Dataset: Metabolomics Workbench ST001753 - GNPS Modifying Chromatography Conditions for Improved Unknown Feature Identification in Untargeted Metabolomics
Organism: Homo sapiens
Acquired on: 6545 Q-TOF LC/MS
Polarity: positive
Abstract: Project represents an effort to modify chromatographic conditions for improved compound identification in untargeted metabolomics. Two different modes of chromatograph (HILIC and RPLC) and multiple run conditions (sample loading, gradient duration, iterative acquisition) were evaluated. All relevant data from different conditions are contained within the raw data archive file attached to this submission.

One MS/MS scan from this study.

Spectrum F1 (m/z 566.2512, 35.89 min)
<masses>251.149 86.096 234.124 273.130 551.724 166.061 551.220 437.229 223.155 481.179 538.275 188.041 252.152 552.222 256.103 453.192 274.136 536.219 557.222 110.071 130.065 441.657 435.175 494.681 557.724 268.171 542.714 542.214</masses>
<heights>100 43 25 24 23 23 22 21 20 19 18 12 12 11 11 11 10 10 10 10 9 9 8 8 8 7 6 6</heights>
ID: Small ions: 130.065 C9H8N+, 86.096 C5H12N+. Commonly read as 86.096 (leucine or isoleucine immonium), though other structures fit.
